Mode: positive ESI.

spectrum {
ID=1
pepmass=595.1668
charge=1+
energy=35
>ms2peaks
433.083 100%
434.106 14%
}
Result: Ion formula probably C27H31O15+. This scan alone may not settle the call. Some main peaks are unassigned, so the spectrum may be mixed. Retention 25.2 min.

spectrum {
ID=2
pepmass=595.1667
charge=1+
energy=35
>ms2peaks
433.113 100% [C21H21O10+]
434.103 16%
576.869 2%
}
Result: Ion formula probably C27H31O15+. This scan alone may not settle the call. Confidence 0.78. Retention 25.2 min.

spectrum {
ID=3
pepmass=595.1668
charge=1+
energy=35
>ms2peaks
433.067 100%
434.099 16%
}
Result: Ion formula probably C27H31O15+. This scan alone may not settle the call. Some main peaks are unassigned, so the spectrum may be mixed. Retention 25.2 min.

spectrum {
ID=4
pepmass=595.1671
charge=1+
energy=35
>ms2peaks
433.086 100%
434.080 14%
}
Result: Ion formula probably C27H31O15+. This scan alone may not settle the call. Some main peaks are unassigned, so the spectrum may be mixed. Retention 25.2 min.

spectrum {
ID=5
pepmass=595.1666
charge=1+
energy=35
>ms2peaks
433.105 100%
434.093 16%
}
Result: Ion formula probably C27H31O15+. This scan alone may not settle the call. Some main peaks are unassigned, so the spectrum may be mixed. Retention 25.2 min.

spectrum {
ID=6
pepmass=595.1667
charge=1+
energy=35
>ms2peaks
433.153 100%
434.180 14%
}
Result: Ion formula probably C27H31O15+. This scan alone may not settle the call. Retention 25.2 min.

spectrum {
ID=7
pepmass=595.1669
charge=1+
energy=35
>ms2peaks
433.128 100% [C25H21O7+]
434.205 18%
}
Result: Ion formula probably C27H31O15+. This scan alone may not settle the call. Confidence 0.78. Retention 25.3 min.

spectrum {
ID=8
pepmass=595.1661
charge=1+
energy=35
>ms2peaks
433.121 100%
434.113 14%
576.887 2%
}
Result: Ion formula probably C27H31O15+. Retention 25.3 min.

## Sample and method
Listed for the study as a whole: Lotus japonicus, blank sample
Acquired on: LTQ-FT (Thermo Fisher Scientific)
This injection: ecotype: MG-20; organism: Lotus japonicus; tissue: flower
Project: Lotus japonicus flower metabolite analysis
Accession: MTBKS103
